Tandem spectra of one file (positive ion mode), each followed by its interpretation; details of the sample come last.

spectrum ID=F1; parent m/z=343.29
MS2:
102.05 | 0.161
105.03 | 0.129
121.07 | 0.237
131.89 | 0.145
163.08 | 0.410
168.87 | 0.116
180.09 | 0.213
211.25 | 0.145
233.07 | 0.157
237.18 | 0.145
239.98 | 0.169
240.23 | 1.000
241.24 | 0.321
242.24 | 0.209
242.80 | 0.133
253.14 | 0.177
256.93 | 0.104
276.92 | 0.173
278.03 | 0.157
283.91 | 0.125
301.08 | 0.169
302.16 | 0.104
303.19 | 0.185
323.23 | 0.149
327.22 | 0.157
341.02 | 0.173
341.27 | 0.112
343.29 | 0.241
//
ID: Best ion formula, uncertain: C19H39N2O3+. It comes off at 5.0 min.

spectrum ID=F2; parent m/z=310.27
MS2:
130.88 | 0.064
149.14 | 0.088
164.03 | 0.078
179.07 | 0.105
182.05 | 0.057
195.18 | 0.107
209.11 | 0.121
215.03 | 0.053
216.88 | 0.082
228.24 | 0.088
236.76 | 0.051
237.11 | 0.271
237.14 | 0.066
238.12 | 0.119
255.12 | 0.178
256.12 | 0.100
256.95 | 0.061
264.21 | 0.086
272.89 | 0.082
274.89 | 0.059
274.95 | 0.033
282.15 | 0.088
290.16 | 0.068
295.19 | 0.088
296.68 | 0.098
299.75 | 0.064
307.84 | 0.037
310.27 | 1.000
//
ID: Best ion formula, uncertain: C17H37NNaO2+. This ion alone may not settle the call. It comes off at 5.3 min.

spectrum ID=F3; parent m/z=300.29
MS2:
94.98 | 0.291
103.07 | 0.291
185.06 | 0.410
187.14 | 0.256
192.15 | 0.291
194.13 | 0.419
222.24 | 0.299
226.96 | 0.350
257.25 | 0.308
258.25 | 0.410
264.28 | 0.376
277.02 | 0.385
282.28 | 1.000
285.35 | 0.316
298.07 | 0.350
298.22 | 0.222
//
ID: Best ion formula, uncertain: C18H38NO2+. It comes off at 5.8 min.

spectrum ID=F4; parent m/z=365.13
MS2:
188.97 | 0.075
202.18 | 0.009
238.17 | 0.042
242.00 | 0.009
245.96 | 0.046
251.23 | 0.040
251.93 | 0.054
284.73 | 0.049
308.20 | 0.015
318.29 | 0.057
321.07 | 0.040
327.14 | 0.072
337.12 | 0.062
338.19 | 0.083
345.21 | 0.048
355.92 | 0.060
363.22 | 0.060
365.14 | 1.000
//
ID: Best ion formula, uncertain: C20H22NaO5+. This ion alone may not settle the call. It comes off at 6.4 min.

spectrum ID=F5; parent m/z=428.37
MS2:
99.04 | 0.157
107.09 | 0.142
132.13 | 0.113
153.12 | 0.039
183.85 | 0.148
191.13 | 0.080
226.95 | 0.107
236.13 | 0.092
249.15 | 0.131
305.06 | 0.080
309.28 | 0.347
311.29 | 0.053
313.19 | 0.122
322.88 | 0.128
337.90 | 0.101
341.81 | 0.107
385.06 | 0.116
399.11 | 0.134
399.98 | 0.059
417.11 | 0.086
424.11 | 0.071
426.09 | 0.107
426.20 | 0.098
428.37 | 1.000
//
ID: Best ion formula, uncertain: C25H50NO4+. This scan alone may not settle the call. It comes off at 6.6 min.

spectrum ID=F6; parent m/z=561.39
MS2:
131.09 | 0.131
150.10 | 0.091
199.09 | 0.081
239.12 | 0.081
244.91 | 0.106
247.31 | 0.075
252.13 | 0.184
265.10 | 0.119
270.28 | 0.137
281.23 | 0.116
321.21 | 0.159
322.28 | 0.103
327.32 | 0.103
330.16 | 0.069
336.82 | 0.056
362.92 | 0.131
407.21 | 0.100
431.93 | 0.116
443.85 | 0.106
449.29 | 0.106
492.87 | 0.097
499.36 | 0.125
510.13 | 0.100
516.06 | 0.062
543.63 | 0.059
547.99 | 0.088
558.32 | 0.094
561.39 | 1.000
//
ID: Best ion formula, uncertain: C28H58NaO9+. This ion alone may not settle the call. It comes off at 7.1 min.

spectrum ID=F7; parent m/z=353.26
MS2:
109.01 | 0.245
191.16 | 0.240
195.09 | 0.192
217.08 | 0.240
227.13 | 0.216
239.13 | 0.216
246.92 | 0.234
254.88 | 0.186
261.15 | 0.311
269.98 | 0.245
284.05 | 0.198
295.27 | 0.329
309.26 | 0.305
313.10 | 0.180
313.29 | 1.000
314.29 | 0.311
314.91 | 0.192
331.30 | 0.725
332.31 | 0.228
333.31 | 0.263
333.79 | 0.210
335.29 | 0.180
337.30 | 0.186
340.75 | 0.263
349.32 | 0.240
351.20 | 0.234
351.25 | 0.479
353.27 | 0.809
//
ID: Best ion formula, uncertain: C19H38NaO4+. This ion alone may not settle the call. It comes off at 7.5 min.

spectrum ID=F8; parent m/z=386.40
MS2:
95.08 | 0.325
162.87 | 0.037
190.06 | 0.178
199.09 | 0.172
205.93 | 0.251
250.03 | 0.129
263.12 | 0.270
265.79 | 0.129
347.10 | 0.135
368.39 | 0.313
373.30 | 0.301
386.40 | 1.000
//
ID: Best ion formula, uncertain: C24H52NO2+. This scan alone may not settle the call. It comes off at 7.6 min.

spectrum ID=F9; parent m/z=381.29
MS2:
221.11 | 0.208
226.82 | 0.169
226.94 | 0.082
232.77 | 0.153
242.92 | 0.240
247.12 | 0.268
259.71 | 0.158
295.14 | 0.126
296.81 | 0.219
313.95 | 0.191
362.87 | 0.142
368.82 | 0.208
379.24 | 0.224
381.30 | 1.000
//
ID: Best ion formula, uncertain: C21H42NaO4+. This ion alone may not settle the call. It comes off at 7.7 min.

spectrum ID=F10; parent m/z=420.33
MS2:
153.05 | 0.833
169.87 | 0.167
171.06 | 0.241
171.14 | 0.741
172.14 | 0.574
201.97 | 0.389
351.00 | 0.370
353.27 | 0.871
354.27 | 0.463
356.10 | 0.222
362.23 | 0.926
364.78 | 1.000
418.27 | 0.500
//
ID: Best ion formula, uncertain: C22H46NO6+. This scan alone may not settle the call. It comes off at 7.8 min.

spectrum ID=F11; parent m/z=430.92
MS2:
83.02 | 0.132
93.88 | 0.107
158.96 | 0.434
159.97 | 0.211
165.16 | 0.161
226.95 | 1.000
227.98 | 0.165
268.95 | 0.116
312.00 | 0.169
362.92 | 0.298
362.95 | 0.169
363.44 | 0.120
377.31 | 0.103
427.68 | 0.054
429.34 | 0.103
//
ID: Reads as inorganic or metal-containing ion. Confidence 0.65. It comes off at 9.4 min.

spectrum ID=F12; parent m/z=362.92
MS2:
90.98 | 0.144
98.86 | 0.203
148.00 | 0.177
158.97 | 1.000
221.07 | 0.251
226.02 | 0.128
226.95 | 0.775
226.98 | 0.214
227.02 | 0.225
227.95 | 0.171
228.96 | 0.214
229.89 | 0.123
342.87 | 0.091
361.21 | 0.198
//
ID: Reads as inorganic or metal-containing ion. Confidence 0.65. It comes off at 9.6 min.

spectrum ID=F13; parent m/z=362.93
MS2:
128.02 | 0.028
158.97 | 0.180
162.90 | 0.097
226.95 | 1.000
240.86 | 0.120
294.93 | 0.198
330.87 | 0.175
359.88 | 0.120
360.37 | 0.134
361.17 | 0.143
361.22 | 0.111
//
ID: Reads as inorganic or metal-containing ion. Confidence 0.65. It comes off at 9.7 min.

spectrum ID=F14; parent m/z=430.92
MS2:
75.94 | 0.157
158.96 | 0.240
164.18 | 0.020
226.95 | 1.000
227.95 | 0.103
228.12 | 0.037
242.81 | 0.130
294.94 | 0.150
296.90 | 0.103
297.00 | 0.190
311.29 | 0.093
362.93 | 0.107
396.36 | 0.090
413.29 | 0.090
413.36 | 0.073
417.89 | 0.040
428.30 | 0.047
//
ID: Reads as inorganic or metal-containing ion. Confidence 0.65. It comes off at 9.8 min.

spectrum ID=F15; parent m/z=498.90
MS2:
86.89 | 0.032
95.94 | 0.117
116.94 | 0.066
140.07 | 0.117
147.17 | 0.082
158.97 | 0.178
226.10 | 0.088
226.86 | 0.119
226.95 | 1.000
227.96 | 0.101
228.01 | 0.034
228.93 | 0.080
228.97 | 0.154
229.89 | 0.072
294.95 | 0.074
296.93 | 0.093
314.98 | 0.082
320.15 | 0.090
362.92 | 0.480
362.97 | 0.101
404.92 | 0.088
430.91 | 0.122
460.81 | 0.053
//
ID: Reads as inorganic or metal-containing ion. Confidence 0.65. It comes off at 9.9 min.

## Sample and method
Source: Homo sapiens
Instrument: maXis
Preparation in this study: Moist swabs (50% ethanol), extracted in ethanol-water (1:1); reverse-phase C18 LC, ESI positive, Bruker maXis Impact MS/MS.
Run details: clinical group: healthy; material: skin swab; method: electrospray ionization (positive), C18 reverse phase, maXis Impact; extract: ethanol-water (1:1)
Dataset: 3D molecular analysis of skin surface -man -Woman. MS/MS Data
